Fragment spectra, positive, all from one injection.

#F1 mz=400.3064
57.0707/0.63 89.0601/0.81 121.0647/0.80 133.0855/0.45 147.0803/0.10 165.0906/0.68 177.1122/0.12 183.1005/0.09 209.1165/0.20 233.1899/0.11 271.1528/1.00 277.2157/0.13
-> Likely Triton X-45(n=4), CC(C)(C)CC(C)(C)c1ccc(OCCOCCOCCOCCO)cc1 (C22H38O5, [M+NH4]+). Class: Benzene and substituted derivatives. Observed at 75.7 min.
Fragment ions: 271.1528: C14H23O5+ (piece *c1ccc(OCCOCCOCCOCCO)cc1); 209.1165: C12H17O3+; 183.1005: C10H15O3+; 165.0906: C10H13O2+; 147.0803: C10H11O+; 121.0647: C8H9O+; 57.0707: C4H9+ (piece *C(C)(C)C)
Chance of each structure for C22H38O5 [M+NH4]+: Triton X-45(n=4), CC(C)(C)CC(C)(C)c1ccc(OCCOCCOCCOCCO)cc1, p=0.79; other, p=0.21

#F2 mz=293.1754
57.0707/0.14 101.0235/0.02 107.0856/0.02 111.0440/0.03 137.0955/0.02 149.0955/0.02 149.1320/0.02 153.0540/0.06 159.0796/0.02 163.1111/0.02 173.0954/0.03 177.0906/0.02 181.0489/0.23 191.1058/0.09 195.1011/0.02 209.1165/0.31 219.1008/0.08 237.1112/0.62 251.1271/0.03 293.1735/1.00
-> Likely formula C17H24O4 ([M+H]+, ion C17H25O4+). Observed at 75.4 min.
Fragment ions: 293.1735: C17H25O4+ (precursor); 251.1271: C14H19O4+ loss of C3H6; 237.1112: C13H17O4+ loss of C4H8; 219.1008: C13H15O3+ loss of C4H10O; 209.1165: C12H17O3+ loss of C5H8O; 191.1058: C12H15O2+; 181.0489: C9H9O4+; 173.0954: C12H13O+; 153.0540: C8H9O3+; 111.0440: C6H7O2+; 57.0707: C4H9+

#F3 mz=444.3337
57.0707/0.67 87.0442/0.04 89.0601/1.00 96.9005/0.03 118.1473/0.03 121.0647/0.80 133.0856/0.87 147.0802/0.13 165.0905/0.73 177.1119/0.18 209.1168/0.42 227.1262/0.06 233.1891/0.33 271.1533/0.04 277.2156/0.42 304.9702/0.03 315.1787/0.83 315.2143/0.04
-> Likely CC(C)(C)CC(C)(C)c1ccc(OCCOCCOCCOCCOCCO)cc1 (C24H42O6, [M+NH4]+). Class: Benzene and substituted derivatives. Observed at 75.8 min.
Fragment ions: 315.1787: C16H27O6+ (piece *c1ccc(OCCOCCOCCOCCOCCO)cc1); 233.1891: C16H25O+ (piece *CCOc1ccc(C(C)(C)CC(C)(C)C)cc1); 227.1262: C12H19O4+; 209.1168: C12H17O3+; 165.0905: C10H13O2+; 147.0802: C10H11O+; 121.0647: C8H9O+; 57.0707: C4H9+ (piece *C(C)(C)C)
Chance of each structure for C24H42O6 [M+NH4]+: CC(C)(C)CC(C)(C)c1ccc(OCCOCCOCCOCCOCCO)cc1, p=0.76; other, p=0.24

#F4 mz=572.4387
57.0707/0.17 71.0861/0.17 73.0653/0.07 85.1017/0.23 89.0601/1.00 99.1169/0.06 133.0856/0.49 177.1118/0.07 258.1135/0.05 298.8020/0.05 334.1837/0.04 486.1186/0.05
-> Tentatively CCCCCCCCCCOCCOCCOCCOCCOCCOCCOCCOCCOCCO or a related isomer (C28H58O10, [M+NH4]+). Class: Organooxygen compounds. Observed at 75.4 min.
Fragment ions: 177.1118: C8H17O4+; 133.0856: C6H13O3+; 99.1169: C7H15+; 89.0601: C4H9O2+; 85.1017: C6H13+; 73.0653: C4H9O+; 71.0861: C5H11+; 57.0707: C4H9+
Chance of each structure for C28H58O10 [M+NH4]+: CCCCCCCCCCOCCOCCOCCOCCOCCOCCOCCOCCOCCO, p=0.52; CC(C)CCCCCCCOCCOCCOCCOCCOCCOCCOCCOCCOCCO, p=0.04; other, p=0.44

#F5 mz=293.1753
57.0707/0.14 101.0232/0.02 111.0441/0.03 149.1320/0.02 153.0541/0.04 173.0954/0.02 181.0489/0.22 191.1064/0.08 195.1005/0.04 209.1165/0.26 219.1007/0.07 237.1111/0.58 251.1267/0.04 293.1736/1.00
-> Likely formula C17H24O4 ([M+H]+, ion C17H25O4+). Observed at 75.4 min.
Fragment ions: 293.1736: C17H25O4+ (precursor); 251.1267: C14H19O4+ loss of C3H6; 237.1111: C13H17O4+ loss of C4H8; 219.1007: C13H15O3+ loss of C4H10O; 209.1165: C12H17O3+ loss of C5H8O; 195.1005: C11H15O3+ loss of C6H10O; 191.1064: C12H15O2+; 181.0489: C9H9O4+; 153.0541: C8H9O3+; 111.0441: C6H7O2+; 101.0232: C4H5O3+; 57.0707: C4H9+

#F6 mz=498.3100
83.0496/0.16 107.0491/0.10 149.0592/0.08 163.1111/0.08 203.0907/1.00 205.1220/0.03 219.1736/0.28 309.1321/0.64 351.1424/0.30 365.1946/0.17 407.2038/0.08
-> Best ion formula, uncertain: C26H44NO8+. Observed at 75.6 min.
Fragment ions: 365.1946: C20H29O6+; 309.1321: C16H21O6+; 219.1736: C15H23O+; 203.0907: C9H15O5+; 163.1111: C11H15O+; 149.0592: C9H9O2+; 107.0491: C7H7O+; 83.0496: C5H7O+
Chance of each structure for C26H40O8 [M+NH4]+: CC(=O)OCC(CO)(COC(C)=O)COC(=O)CCc1cc(C(C)(C)C)c(O)c(C(C)(C)C)c1 (in silico), p=0.11; other, p=0.89

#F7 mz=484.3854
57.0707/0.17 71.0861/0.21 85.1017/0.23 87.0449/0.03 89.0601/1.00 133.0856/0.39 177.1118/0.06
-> Tentatively CCCCCCCCCCOCCOCCOCCOCCOCCOCCOCCO or a related isomer (C24H50O8, [M+NH4]+). Class: Organooxygen compounds. Observed at 75.3 min.
Fragment ions: 177.1118: C8H17O4+; 133.0856: C6H13O3+; 89.0601: C4H9O2+; 85.1017: C6H13+; 71.0861: C5H11+; 57.0707: C4H9+
Chance of each structure for C24H50O8 [M+NH4]+: CCCCCCCCCCOCCOCCOCCOCCOCCOCCOCCO, p=0.66; other, p=0.34

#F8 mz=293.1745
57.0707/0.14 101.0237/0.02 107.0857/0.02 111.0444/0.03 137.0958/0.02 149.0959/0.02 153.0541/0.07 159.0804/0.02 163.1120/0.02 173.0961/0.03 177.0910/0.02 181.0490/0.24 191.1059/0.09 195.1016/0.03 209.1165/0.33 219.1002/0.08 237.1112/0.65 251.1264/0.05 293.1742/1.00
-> Likely formula C17H24O4 ([M+H]+, ion C17H25O4+). Observed at 75.5 min.
Fragment ions: 293.1742: C17H25O4+ (precursor); 251.1264: C14H19O4+ loss of C3H6; 237.1112: C13H17O4+ loss of C4H8; 219.1002: C13H15O3+ loss of C4H10O; 209.1165: C12H17O3+ loss of C5H8O; 195.1016: C11H15O3+ loss of C6H10O; 191.1059: C12H15O2+; 181.0490: C9H9O4+; 173.0961: C12H13O+; 153.0541: C8H9O3+; 111.0444: C6H7O2+; 57.0707: C4H9+

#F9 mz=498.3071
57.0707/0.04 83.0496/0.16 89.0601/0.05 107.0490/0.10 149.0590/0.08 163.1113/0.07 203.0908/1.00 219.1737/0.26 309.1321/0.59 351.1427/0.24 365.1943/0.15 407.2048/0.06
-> Best ion formula, uncertain: C26H44NO8+. Observed at 75.6 min.
Fragment ions: 365.1943: C20H29O6+; 309.1321: C16H21O6+; 219.1737: C15H23O+; 203.0908: C9H15O5+; 163.1113: C11H15O+; 149.0590: C9H9O2+; 107.0490: C7H7O+; 89.0601: C4H9O2+; 83.0496: C5H7O+
Chance of each structure for C26H40O8 [M+NH4]+: CC(=O)OCC(CO)(COC(C)=O)COC(=O)CCc1cc(C(C)(C)C)c(O)c(C(C)(C)C)c1 (in silico), p=0.11; other, p=0.89

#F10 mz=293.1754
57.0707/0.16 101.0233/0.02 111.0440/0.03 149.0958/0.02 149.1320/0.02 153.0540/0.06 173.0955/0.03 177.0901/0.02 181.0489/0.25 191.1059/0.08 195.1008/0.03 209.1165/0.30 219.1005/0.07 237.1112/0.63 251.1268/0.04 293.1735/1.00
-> Likely formula C17H24O4 ([M+H]+, ion C17H25O4+). Observed at 75.4 min.
Fragment ions: 293.1735: C17H25O4+ (precursor); 251.1268: C14H19O4+ loss of C3H6; 237.1112: C13H17O4+ loss of C4H8; 219.1005: C13H15O3+ loss of C4H10O; 209.1165: C12H17O3+ loss of C5H8O; 195.1008: C11H15O3+ loss of C6H10O; 191.1059: C12H15O2+; 181.0489: C9H9O4+; 173.0955: C12H13O+; 153.0540: C8H9O3+; 111.0440: C6H7O2+; 57.0707: C4H9+

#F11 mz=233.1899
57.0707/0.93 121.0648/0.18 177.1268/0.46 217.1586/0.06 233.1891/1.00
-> Likely formula C16H24O ([M+H]+, ion C16H25O+). Observed at 75.5 min.
Fragment ions: 233.1891: C16H25O+ (precursor); 217.1586: C15H21O+ loss of CH4; 177.1268: C12H17O+ loss of C4H8; 121.0648: C8H9O+; 57.0707: C4H9+
Chance of each structure for C16H24O [M+H]+: 1-(3,5-ditert-butylphenyl)ethanone, CC(=O)c1cc(C(C)(C)C)cc(C(C)(C)C)c1, p=0.10; 2,6-ditert-butyl-4-ethenylphenol, C=Cc1cc(C(C)(C)C)c(O)c(C(C)(C)C)c1, p=0.08; other, p=0.82

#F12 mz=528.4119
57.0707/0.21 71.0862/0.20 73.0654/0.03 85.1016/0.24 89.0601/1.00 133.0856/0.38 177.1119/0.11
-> Likely CCCCCCCCCCOCCOCCOCCOCCOCCOCCOCCOCCO or a close isomer (C26H54O9, [M+NH4]+). Class: Organooxygen compounds. Observed at 75.3 min.
Fragment ions: 177.1119: C8H17O4+; 133.0856: C6H13O3+; 89.0601: C4H9O2+; 85.1016: C6H13+; 71.0862: C5H11+; 57.0707: C4H9+
Chance of each structure for C26H54O9 [M+NH4]+: CCCCCCCCCCOCCOCCOCCOCCOCCOCCOCCOCCO, p=0.71; other, p=0.29

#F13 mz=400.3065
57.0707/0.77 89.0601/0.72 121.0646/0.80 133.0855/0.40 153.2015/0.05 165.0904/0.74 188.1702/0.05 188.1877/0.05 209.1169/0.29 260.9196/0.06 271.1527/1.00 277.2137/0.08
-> Likely Triton X-45(n=4), CC(C)(C)CC(C)(C)c1ccc(OCCOCCOCCOCCO)cc1 (C22H38O5, [M+NH4]+). Class: Benzene and substituted derivatives. Observed at 75.8 min.
Fragment ions: 271.1527: C14H23O5+ (piece *c1ccc(OCCOCCOCCOCCO)cc1); 209.1169: C12H17O3+; 165.0904: C10H13O2+; 121.0646: C8H9O+; 57.0707: C4H9+ (piece *C(C)(C)C)
Chance of each structure for C22H38O5 [M+NH4]+: Triton X-45(n=4), CC(C)(C)CC(C)(C)c1ccc(OCCOCCOCCOCCO)cc1, p=0.79; other, p=0.21

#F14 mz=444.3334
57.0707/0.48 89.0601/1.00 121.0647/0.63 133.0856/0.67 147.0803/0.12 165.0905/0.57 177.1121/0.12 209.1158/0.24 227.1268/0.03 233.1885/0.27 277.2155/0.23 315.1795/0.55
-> Likely CC(C)(C)CC(C)(C)c1ccc(OCCOCCOCCOCCOCCO)cc1 (C24H42O6, [M+NH4]+). Class: Benzene and substituted derivatives. Observed at 75.8 min.
Fragment ions: 315.1795: C16H27O6+ (piece *c1ccc(OCCOCCOCCOCCOCCO)cc1); 233.1885: C16H25O+ (piece *CCOc1ccc(C(C)(C)CC(C)(C)C)cc1); 209.1158: C12H17O3+; 165.0905: C10H13O2+; 147.0803: C10H11O+; 121.0647: C8H9O+; 57.0707: C4H9+ (piece *C(C)(C)C)
Chance of each structure for C24H42O6 [M+NH4]+: CC(C)(C)CC(C)(C)c1ccc(OCCOCCOCCOCCOCCO)cc1, p=0.76; other, p=0.24

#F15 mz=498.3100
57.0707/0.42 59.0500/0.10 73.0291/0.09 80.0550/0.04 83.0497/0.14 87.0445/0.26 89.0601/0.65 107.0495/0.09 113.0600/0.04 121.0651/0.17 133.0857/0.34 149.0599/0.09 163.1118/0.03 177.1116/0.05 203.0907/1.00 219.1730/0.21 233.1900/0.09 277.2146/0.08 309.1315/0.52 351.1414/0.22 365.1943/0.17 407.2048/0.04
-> By mass alone: 121.0651 C8H9O+, 107.0495 C7H7O+, 89.0601 C4H9O2+, 87.0445 C4H7O2+, 83.0497 C5H7O+, 73.0291 C3H5O2+, 59.0500 C3H7O+. Commonly read as 89.0601 (polyethylene glycol unit), though other structures fit. Candidate ion formulas, none certain: C23H50NO6P2+, score 0.12. Observed at 75.7 min.

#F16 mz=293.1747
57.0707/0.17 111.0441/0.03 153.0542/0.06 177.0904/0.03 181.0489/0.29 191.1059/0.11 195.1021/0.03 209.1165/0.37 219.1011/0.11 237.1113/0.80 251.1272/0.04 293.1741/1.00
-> Likely formula C17H24O4 ([M+H]+, ion C17H25O4+). Observed at 75.6 min.
Fragment ions: 293.1741: C17H25O4+ (precursor); 251.1272: C14H19O4+ loss of C3H6; 237.1113: C13H17O4+ loss of C4H8; 219.1011: C13H15O3+ loss of C4H10O; 209.1165: C12H17O3+ loss of C5H8O; 195.1021: C11H15O3+ loss of C6H10O; 191.1059: C12H15O2+; 181.0489: C9H9O4+; 177.0904: C11H13O2+; 153.0542: C8H9O3+; 57.0707: C4H9+

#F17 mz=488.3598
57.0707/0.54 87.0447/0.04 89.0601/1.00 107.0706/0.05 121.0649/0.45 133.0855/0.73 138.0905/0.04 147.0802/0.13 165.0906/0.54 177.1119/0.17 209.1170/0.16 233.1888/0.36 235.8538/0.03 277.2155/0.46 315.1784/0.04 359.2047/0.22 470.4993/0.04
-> Likely CC(C)(C)CC(C)(C)c1ccc(OCCOCCOCCOCCOCCOCCO)cc1 (C26H46O7, [M+NH4]+). Class: Benzene and substituted derivatives. Observed at 75.8 min.
Fragment ions: 359.2047: C18H31O7+ (piece *c1ccc(OCCOCCOCCOCCOCCOCCO)cc1); 233.1888: C16H25O+ (piece *CCOc1ccc(C(C)(C)CC(C)(C)C)cc1); 209.1170: C12H17O3+; 165.0906: C10H13O2+; 147.0802: C10H11O+; 121.0649: C8H9O+; 107.0706: C4H11O3+ (piece *OCCOCCO); 87.0447: C4H7O2+; 57.0707: C4H9+ (piece *C(C)(C)C)
Chance of each structure for C26H46O7 [M+NH4]+: CC(C)(C)CC(C)(C)c1ccc(OCCOCCOCCOCCOCCOCCO)cc1, p=0.77; other, p=0.23

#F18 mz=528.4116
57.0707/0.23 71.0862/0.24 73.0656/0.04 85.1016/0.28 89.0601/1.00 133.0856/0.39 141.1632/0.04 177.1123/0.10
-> Likely CCCCCCCCCCOCCOCCOCCOCCOCCOCCOCCOCCO or a close isomer (C26H54O9, [M+NH4]+). Class: Organooxygen compounds. Observed at 75.3 min.
Fragment ions: 177.1123: C8H17O4+; 141.1632: C10H21+; 133.0856: C6H13O3+; 89.0601: C4H9O2+; 85.1016: C6H13+; 71.0862: C5H11+; 57.0707: C4H9+
Chance of each structure for C26H54O9 [M+NH4]+: CCCCCCCCCCOCCOCCOCCOCCOCCOCCOCCOCCO, p=0.71; other, p=0.29

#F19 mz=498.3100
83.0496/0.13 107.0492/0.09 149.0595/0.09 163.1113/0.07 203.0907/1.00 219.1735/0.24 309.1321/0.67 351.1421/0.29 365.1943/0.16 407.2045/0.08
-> Best ion formula, uncertain: C26H44NO8+. Observed at 75.6 min.
Fragment ions: 365.1943: C20H29O6+; 309.1321: C16H21O6+; 219.1735: C15H23O+; 203.0907: C9H15O5+; 163.1113: C11H15O+; 149.0595: C9H9O2+; 107.0492: C7H7O+; 83.0496: C5H7O+
Chance of each structure for C26H40O8 [M+NH4]+: CC(=O)OCC(CO)(COC(C)=O)COC(=O)CCc1cc(C(C)(C)C)c(O)c(C(C)(C)C)c1 (in silico), p=0.11; other, p=0.89

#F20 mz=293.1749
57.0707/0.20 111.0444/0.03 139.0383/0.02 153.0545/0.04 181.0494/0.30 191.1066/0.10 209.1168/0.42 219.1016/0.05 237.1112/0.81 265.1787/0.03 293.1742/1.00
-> Likely formula C17H24O4 ([M+H]+, ion C17H25O4+). This scan alone may not settle the call. Observed at 75.6 min.
Fragment ions: 293.1742: C17H25O4+ (precursor); 237.1112: C13H17O4+ loss of C4H8; 219.1016: C13H15O3+ loss of C4H10O; 209.1168: C12H17O3+ loss of C5H8O; 191.1066: C12H15O2+; 181.0494: C9H9O4+; 153.0545: C8H9O3+; 111.0444: C6H7O2+; 57.0707: C4H9+

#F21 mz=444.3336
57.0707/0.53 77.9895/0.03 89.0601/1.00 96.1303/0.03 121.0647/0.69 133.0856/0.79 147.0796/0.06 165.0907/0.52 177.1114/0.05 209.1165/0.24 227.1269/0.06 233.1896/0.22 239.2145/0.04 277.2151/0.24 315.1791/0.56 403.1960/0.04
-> Likely CC(C)(C)CC(C)(C)c1ccc(OCCOCCOCCOCCOCCO)cc1 (C24H42O6, [M+NH4]+). Class: Benzene and substituted derivatives. Observed at 75.7 min.
Fragment ions: 315.1791: C16H27O6+ (piece *c1ccc(OCCOCCOCCOCCOCCO)cc1); 233.1896: C16H25O+ (piece *CCOc1ccc(C(C)(C)CC(C)(C)C)cc1); 227.1269: C12H19O4+; 209.1165: C12H17O3+; 165.0907: C10H13O2+; 147.0796: C10H11O+; 121.0647: C8H9O+; 57.0707: C4H9+ (piece *C(C)(C)C)
Chance of each structure for C24H42O6 [M+NH4]+: CC(C)(C)CC(C)(C)c1ccc(OCCOCCOCCOCCOCCO)cc1, p=0.76; other, p=0.24

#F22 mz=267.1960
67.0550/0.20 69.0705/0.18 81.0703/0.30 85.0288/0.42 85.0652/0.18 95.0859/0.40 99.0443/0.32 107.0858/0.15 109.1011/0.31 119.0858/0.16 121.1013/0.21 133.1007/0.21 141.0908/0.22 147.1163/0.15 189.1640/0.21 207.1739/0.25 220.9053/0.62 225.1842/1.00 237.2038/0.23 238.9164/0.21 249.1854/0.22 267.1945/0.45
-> Best ion formula, uncertain: C16H27O3+. Observed at 75.3 min.
Fragment ions: 267.1945: C16H27O3+ (precursor); 249.1854: C16H25O2+ loss of H2O; 225.1842: C14H25O2+ loss of C2H2O; 207.1739: C14H23O+ loss of C2H4O2; 189.1640: C14H21+ loss of C2H6O3; 147.1163: C11H15+; 141.0908: C8H13O2+; 133.1007: C10H13+; 121.1013: C9H13+; 119.0858: C9H11+; 109.1011: C8H13+; 107.0858: C8H11+; 99.0443: C5H7O2+; 95.0859: C7H11+; 85.0652: C5H9O+; 85.0288: C4H5O2+; 81.0703: C6H9+; 69.0705: C5H9+; 67.0550: C5H7+

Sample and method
Source: Streptomyces coelicolor
Acquired on: Diones UltiMate 3000
Preparation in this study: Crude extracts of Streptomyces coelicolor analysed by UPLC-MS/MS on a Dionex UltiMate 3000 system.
Dataset: Streptomyces data August 2019
Keywords: Streptomyces
MassIVE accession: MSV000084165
